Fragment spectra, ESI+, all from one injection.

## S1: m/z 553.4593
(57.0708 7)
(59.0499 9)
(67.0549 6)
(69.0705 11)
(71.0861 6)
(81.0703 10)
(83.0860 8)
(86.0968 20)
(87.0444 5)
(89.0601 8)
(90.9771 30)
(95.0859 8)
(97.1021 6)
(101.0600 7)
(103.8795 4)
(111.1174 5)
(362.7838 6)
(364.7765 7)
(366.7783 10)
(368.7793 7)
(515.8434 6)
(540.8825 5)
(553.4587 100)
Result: Fragments with one fitting formula: 86.0968 C5H12N+, 81.0703 C6H9+, 69.0705 C5H9+. Commonly read as 86.0968 (leucine or isoleucine immonium), though other structures fit. Observed at 3680 s.

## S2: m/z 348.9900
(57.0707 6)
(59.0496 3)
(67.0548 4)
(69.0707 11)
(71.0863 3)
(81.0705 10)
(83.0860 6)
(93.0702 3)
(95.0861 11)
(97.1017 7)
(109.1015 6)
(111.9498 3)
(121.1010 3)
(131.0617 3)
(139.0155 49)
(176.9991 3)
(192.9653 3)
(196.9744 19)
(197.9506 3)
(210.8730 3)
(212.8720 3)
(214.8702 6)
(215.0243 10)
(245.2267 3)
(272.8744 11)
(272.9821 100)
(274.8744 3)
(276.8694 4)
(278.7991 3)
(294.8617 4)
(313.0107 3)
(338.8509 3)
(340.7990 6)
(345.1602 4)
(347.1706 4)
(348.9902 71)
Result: Likely Tris(1-chloro-2-propyl)phosphate, CC(CCl)OP(=O)(OC(C)CCl)OC(C)CCl or a close isomer (C9H18Cl3O4P, [M+Na]+). Likely class: Organic phosphoric acids and derivatives. Observed at 3600 s.
Structure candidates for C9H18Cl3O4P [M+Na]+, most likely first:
- Tris(1-chloro-2-propyl)phosphate, CC(CCl)OP(=O)(OC(C)CCl)OC(C)CCl, p=29%
- Tris(3-chloropropyl) phosphate, O=P(OCCCCl)(OCCCCl)OCCCCl, p=5%
- bis(1-chloropropan-2-yl) 2-chloropropyl phosphate, CC(Cl)COP(=O)(OC(C)CCl)OC(C)CCl, p=4%
- Tris(2-chloropropyl) phosphate, CC(Cl)COP(=O)(OCC(C)Cl)OCC(C)Cl, p=3%
- something else, p=59%

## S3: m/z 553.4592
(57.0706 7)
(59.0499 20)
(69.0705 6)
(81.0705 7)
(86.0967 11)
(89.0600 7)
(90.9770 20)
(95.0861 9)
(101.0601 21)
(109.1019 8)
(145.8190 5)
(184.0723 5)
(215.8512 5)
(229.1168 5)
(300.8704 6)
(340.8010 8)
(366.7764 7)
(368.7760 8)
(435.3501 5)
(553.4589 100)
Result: Fragments with one fitting formula: 101.0601 C5H9O2+, 95.0861 C7H11+, 86.0967 C5H12N+. Observed at 3612 s.

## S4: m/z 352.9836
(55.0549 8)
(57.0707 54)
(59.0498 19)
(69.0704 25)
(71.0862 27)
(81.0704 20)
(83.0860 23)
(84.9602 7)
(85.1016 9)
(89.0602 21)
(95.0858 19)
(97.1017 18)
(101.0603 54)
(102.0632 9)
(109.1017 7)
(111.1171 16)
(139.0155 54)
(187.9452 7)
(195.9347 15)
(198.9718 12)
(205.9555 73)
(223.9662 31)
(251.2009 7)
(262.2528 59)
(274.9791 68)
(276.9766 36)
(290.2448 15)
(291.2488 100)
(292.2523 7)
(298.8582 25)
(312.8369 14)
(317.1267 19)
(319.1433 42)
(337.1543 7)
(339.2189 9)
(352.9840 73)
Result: Fragments with one fitting formula: 101.0603 C5H9O2+, 71.0862 C5H11+, 69.0704 C5H9+. Observed at 3619 s.

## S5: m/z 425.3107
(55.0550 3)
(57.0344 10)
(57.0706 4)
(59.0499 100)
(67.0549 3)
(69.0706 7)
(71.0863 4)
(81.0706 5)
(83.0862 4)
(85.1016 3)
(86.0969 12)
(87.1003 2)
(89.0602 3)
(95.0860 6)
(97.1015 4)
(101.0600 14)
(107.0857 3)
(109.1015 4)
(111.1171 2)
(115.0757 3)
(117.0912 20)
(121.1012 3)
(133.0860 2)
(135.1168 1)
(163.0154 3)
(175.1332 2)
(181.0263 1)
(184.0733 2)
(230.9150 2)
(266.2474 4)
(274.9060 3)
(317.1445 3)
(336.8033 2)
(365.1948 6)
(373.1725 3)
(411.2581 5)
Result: Fragments with one fitting formula: 117.0912 C6H13O2+, 101.0600 C5H9O2+, 86.0969 C5H12N+. Observed at 3659 s.

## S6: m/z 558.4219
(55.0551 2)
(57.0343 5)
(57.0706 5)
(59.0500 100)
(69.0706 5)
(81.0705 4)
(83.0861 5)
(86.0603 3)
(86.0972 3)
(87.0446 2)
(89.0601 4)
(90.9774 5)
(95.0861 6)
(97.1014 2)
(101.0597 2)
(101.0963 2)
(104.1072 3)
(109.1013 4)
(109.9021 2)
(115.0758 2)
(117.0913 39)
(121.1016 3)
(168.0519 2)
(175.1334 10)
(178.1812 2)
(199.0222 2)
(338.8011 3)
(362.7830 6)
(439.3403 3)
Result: Likely PPG (9), CC(O)COC(C)COC(C)COC(C)COC(C)COC(C)COC(C)COC(C)COC(C)CO or a close isomer (C27H56O10, [M+NH4]+). Likely class: Organooxygen compounds. Observed at 3679 s.
Structure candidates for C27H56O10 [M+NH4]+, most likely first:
- PPG (9), CC(O)COC(C)COC(C)COC(C)COC(C)COC(C)COC(C)COC(C)COC(C)CO, p=47%
- something else, p=53%

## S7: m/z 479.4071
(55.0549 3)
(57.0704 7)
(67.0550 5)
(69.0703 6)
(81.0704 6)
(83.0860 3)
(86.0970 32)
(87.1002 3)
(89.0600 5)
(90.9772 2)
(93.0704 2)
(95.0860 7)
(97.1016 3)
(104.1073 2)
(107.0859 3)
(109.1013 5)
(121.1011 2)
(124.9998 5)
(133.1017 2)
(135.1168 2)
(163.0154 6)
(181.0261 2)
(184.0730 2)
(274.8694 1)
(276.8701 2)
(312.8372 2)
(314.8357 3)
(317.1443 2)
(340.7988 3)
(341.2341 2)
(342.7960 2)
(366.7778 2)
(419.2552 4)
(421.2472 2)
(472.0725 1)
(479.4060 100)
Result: Fragments with one fitting formula: 95.0860 C7H11+, 86.0970 C5H12N+, 57.0704 C4H9+. Observed at 3677 s.

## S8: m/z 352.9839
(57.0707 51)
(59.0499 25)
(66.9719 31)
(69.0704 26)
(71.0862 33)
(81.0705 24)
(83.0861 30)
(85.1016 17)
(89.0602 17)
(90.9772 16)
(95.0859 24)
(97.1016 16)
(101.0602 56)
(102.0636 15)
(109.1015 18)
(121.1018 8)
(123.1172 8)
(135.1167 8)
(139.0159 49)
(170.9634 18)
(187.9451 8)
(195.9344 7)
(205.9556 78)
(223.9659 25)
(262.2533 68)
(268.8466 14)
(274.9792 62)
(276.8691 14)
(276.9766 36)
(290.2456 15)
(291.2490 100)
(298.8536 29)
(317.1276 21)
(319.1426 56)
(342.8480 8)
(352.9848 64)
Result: Fragments with one fitting formula: 101.0602 C5H9O2+, 83.0861 C6H11+, 71.0862 C5H11+. Observed at 3591 s.

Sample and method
Organism or sample type: Bathymodiolus brooksi
Acquired on: Q Exactive
Preparation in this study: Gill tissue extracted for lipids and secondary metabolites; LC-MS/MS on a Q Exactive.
Run details: material: gill tissue
Title: Bathymodiolus comp
MassIVE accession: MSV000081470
